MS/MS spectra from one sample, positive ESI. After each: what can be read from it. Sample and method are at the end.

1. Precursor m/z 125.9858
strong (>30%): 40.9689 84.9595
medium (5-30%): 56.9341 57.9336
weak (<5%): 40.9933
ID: Likely inorganic or metal-containing ion. A better scan would help confirm this. Observed at 11.7 min.

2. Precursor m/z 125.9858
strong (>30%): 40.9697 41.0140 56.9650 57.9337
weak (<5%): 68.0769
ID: Likely inorganic or metal-containing ion. Observed at 11.7 min.

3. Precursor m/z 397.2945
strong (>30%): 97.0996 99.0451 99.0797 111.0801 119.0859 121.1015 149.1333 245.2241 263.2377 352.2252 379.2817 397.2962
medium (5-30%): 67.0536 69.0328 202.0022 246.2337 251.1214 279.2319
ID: The ion is C23H41O5+. Observed at 11.7 min.

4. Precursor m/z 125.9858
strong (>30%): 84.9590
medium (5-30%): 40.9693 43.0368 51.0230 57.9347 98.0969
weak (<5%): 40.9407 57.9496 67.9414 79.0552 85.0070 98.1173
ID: Likely inorganic or metal-containing ion. A better scan would help confirm this. Observed at 11.7 min.

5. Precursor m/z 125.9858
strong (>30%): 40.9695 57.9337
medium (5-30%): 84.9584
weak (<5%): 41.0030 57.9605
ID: Likely inorganic or metal-containing ion. Observed at 11.7 min.

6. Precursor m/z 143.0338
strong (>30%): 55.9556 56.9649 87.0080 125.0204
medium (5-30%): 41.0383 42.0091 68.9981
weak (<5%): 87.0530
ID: Likely formula C6H6O4 ([M+H]+, ion C6H7O4+). Observed at 11.7 min.

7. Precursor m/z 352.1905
strong (>30%): 198.0559 199.0632 [C12H9NO2+•] 216.0651 [C12H10NO3+]
medium (5-30%): 81.0699 [C6H9+] 95.0856 [C7H11+] 115.0568 143.0715 170.0588 [C11H8NO+] 171.0665 197.0846 214.0840 225.0769 230.0813 [C13H12NO3+] 235.9480 238.0854 [C15H12NO2+] 253.1024 260.1086 264.1026
ID: Best ion formula, uncertain: C22H26NO3+. Observed at 11.7 min.

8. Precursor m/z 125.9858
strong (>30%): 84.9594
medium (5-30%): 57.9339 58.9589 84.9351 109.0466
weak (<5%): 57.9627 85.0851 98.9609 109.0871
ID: Likely inorganic or metal-containing ion. Observed at 11.8 min.

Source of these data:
Species: Aspergillus section Flavi
MS platform: Agilent Quadrupole Time-of-Flight LC/MS
Time: 7 days
Medium: Czapek yeast agar (CYA)
Extract: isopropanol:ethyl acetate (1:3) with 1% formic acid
Material: agar culture plugs
Data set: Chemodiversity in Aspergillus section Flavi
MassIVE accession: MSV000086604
